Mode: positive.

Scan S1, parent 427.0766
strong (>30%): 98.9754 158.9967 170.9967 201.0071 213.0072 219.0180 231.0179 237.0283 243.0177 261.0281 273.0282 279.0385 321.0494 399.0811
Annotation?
Neutral losses: CO to 399.0811. Candidate ion formulas, none certain: C11H25O13P2+ (score 0.09, explains 100%). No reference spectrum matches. Retention 0.3 min.

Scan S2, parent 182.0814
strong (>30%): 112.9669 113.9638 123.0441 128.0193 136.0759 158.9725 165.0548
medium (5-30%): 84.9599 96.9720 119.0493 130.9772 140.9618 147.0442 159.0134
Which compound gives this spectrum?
[M+H]+ of C9H11NO3; best candidate, uncertain: Tyrosine, NC(Cc1ccc(O)cc1)C(=O)O. Some main peaks are unassigned, so the spectrum may be mixed. Retention 0.3 min.

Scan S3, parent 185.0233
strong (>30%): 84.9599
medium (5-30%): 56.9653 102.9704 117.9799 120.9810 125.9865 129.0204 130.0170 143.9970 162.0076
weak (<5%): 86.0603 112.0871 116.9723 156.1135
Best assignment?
Likely calcium adduct ion: CaC5H9N2O3+. Retention 0.3 min.

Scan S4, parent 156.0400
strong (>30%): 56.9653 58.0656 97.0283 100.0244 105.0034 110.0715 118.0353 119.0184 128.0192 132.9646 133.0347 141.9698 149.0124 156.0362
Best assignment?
Formula: undetermined. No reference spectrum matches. Retention 0.3 min.

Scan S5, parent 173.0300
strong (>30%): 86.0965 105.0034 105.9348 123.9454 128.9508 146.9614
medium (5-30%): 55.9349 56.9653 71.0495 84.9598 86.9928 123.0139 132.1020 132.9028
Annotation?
Formula: undetermined. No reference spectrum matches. Retention 0.4 min.

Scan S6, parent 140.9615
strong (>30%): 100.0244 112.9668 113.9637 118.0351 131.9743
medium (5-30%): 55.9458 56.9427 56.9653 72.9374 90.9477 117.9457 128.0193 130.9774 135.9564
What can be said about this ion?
Likely iron adduct ion: FeC2H3N3O+. Retention 0.4 min.

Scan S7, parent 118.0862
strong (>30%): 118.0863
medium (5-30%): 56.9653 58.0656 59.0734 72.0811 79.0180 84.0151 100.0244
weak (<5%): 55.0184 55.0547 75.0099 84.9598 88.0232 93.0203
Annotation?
Composition C5H12NO2+; not identified further. Retention 0.4 min.

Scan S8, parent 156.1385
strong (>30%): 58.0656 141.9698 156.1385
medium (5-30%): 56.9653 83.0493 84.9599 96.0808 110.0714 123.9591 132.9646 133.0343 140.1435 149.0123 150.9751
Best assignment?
Ion C9H18NO+, likely [M+H]+ of C9H17NO; structure open. Retention 0.4 min.

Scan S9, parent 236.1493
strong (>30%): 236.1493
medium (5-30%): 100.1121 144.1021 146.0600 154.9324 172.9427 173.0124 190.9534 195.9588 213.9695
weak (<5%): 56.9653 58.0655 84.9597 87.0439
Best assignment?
Ion formula probably C10H22NO5+. A better scan would help confirm this. Retention 0.4 min.

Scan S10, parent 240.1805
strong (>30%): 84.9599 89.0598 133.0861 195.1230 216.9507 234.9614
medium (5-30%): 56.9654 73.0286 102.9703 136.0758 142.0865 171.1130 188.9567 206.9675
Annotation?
Composition C10H26NO5+; not identified further. Some main peaks are unassigned, so the spectrum may be mixed. Retention 0.4 min.

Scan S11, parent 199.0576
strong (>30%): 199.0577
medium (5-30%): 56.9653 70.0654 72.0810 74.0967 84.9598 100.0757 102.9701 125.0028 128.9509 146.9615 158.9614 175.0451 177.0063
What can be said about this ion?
Formula: undetermined. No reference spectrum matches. Retention 0.4 min.

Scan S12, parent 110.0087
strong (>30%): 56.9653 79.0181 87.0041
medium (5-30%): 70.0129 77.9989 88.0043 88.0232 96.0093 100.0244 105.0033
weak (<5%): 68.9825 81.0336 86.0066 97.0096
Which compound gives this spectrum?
Likely magnesium adduct ion: MgC3H4NO2+. Retention 0.4 min.

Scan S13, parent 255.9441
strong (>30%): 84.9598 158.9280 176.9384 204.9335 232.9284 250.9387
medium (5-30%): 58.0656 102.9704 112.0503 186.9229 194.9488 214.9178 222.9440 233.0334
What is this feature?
Reads as inorganic or metal-containing ion. Retention 0.4 min.

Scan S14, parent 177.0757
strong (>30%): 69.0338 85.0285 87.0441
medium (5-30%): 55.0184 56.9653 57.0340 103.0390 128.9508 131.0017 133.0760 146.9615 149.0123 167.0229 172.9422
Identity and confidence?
Ion formula probably C7H13O5+. Retention 0.5 min.
Peaks: 103.0390 C4H7O3+ loss of C3H6O2 | 87.0441 C4H7O2+ loss of C3H6O3 | 85.0285 C4H5O2+ loss of C3H8O3 | 69.0338 C4H5O+ | 57.0340 C3H5O+ | 55.0184 C3H3O+

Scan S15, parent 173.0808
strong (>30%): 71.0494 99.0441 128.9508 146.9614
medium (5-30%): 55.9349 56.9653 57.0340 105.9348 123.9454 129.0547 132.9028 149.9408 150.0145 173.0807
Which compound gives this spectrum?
Ion formula probably C8H13O4+. Retention 0.5 min.

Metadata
Source given for the study: environmental samples
MS platform: Q Exactive
Preparation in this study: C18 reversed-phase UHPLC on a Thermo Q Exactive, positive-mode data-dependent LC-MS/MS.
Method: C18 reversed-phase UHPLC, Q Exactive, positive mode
Study: EMP 500 Metabolomics
